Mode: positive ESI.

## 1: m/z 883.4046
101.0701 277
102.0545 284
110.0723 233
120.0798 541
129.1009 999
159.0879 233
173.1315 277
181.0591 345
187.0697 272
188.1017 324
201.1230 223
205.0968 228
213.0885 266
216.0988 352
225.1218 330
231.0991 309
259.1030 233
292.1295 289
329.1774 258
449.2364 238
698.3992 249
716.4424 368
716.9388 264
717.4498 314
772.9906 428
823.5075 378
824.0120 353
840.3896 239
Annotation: Low-mass fragments fit 102.0545 C4H8NO2+, 101.0701 C4H9N2O+. Formula: undetermined. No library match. Retention 7.1 min.

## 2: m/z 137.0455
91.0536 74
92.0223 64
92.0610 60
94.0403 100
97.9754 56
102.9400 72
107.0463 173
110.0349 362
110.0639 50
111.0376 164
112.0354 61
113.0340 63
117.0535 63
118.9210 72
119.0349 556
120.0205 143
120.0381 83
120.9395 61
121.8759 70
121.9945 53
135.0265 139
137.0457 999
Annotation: C5H5N4O+; most likely C5H4N4O as [M+H]+. No structure assigned. Retention 0.4 min.

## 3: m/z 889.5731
93.0710 122 C7H9+
119.0862 81 C9H11+
120.0899 72
121.1040 95
133.0981 118
135.1170 75 C10H15+
175.1143 78
179.0126 73
184.0826 88
203.1764 100
283.0144 169 C15H8O4P+
284.0259 110
289.2618 72
301.1069 75 C17H17O5+
341.3040 374 C21H41O3+
342.3077 295
361.2791 75
395.3097 101
571.3402 77 C30H52O8P+
571.8493 77
626.5071 77
627.5333 999 C41H71O4+
628.5316 358
629.5474 315 C41H73O4+
630.5475 189
631.5347 80
732.7117 73
743.4009 74
Annotation: Likely the lipid PI 38:3 (C47H85O13P, [M+H]+). (p = 0.75). Retention 11.8 min.

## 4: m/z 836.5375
146.9856 160
155.0105 147 C3H8O5P+
184.0732 999 C5H15NO4P+
185.1295 130
189.1644 237 C14H21+
207.9968 422
209.0036 294 C2H10O9P+
341.2956 281
385.2723 162
459.2180 153
535.6692 185
574.4858 134
575.5067 504
576.5045 267
577.5153 451 C37H69O4+
578.5233 283
651.5321 680
652.5449 519
653.5420 775
654.5563 298
654.6132 139
655.5674 392 C43H75O4+
656.5602 143 C42H74NO4+
747.4772 187 C46H68O6P+ (H11NO4 lost)
748.5165 134
778.5992 323
834.5137 275
836.5257 145
Annotation: A weak lead: PS 40:6, C46H78NO10P, [M+H]+. A better scan would help confirm this. (p = 0.69). Retention 12.4 min.

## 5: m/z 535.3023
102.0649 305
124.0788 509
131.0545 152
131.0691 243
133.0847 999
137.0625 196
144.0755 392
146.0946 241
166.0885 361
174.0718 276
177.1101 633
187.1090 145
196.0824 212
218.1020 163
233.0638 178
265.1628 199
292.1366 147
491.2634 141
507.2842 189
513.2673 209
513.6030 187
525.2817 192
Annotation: Low-mass fragments fit 144.0755 C5H10N3O2+, 102.0649 C3H8N3O+. Formula: undetermined. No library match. Retention 5.4 min.

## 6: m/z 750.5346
109.0993 189
117.0725 146
119.0854 193 C9H11+
121.1009 166 C9H13+
147.1166 214 C11H15+
157.1027 159
184.0710 504
185.0762 138
201.1593 246
203.1747 181
213.1650 143 C16H21+
294.3108 212
361.2711 999 C23H37O3+
362.2738 292
364.2586 259 C18H39NO4P+
385.2730 554
386.2751 174
387.2881 290 C25H39O3+
390.2754 176
391.2820 143 C24H39O4+
392.2830 207
605.5591 176
606.5491 163
607.5002 188
608.4955 166
609.5218 204 C41H69O3+
610.5230 154
611.5370 139 C41H71O3+
Annotation: Composition C43H77NO7P+; not identified further. Likely class: Glycerophospholipids. A better scan would help confirm this. (p = 0.95). Retention 13.4 min.

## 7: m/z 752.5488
111.1148 92
119.0819 98
133.1071 101
137.1021 98
184.0735 999
185.0719 174
186.0829 94
199.1416 92
203.1759 154
241.1557 100
269.2227 138
361.2686 201 C21H38NaO3+
364.2925 95
386.2880 175
387.2856 124
389.2972 124
392.3059 131
417.2953 94 C24H42NaO4+
433.9233 101
441.2303 110
571.4562 119
577.5114 135
609.5219 98
610.5391 124
612.5352 98
612.5466 165
695.4516 142
752.5417 97
Annotation: Ion formula probably C41H80NNaO7P+. This ion alone may not settle the call. (p = 0.58). Retention 13.1 min.

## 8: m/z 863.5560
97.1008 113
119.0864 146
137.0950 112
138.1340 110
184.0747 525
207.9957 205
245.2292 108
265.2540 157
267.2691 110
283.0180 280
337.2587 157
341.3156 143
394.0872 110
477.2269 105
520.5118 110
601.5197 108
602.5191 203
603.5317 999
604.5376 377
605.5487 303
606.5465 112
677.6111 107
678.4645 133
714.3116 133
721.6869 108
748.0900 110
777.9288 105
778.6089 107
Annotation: Low-mass fragments fit 119.0864 C9H11+, 97.1008 C7H13+. Formula: undetermined. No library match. Retention 12.3 min.

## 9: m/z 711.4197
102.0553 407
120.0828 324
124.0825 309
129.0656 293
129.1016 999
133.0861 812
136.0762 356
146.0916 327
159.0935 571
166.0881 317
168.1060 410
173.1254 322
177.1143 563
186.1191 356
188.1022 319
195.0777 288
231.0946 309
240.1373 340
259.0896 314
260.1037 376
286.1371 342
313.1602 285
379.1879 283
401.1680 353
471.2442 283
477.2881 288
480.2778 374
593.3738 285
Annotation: Low-mass fragments fit 136.0762 C8H10NO+, 102.0553 C4H8NO2+. Formula: undetermined. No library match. Retention 5.8 min.

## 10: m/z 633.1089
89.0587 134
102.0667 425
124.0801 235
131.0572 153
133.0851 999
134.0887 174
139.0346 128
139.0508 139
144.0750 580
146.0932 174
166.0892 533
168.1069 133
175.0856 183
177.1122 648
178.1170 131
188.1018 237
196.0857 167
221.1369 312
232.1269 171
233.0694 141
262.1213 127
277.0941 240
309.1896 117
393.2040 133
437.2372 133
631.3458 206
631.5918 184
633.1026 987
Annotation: Low-mass fragments fit 144.0750 C5H10N3O2+, 89.0587 C4H9O2+. Formula: undetermined. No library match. Retention 5.9 min.

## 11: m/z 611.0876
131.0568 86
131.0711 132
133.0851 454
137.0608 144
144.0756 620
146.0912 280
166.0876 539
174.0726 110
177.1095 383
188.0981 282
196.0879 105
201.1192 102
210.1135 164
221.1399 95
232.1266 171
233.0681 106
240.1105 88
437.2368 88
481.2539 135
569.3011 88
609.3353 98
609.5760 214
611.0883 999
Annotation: Low-mass fragments fit 146.0912 C5H12N3O2+, 144.0756 C5H10N3O2+. Formula: undetermined. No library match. Retention 5.9 min.

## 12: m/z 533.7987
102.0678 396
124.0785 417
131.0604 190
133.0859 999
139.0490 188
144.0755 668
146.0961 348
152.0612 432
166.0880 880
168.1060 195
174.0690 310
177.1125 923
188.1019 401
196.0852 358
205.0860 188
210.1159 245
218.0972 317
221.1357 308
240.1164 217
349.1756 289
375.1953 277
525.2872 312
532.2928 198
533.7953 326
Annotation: Low-mass fragments fit 146.0961 C10H12N+, 144.0755 C5H10N3O2+. Formula: undetermined. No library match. Retention 5.7 min.

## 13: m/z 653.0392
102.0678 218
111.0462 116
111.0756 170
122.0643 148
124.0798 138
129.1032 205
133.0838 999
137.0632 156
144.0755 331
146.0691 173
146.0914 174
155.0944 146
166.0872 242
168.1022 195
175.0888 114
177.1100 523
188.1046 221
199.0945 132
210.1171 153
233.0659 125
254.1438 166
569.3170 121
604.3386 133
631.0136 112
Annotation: Low-mass fragments fit 144.0755 C5H10N3O2+, 129.1032 C6H13N2O+. Formula: undetermined. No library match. Retention 5.6 min.

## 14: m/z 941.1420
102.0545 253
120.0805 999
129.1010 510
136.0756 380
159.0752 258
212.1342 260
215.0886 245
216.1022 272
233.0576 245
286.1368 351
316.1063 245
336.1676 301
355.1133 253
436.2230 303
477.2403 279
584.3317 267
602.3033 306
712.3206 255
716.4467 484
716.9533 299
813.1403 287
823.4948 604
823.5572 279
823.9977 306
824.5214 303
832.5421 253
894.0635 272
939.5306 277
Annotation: Low-mass fragments fit 120.0805 C8H10N+, 102.0545 C4H8NO2+. Formula: undetermined. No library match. Retention 7.6 min.

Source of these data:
Organism: Homo sapiens
Acquired on: maXis
This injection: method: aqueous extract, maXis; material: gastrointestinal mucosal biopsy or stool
Project: Human dataset
Keywords: Human, Gastrointestinal tract
Repository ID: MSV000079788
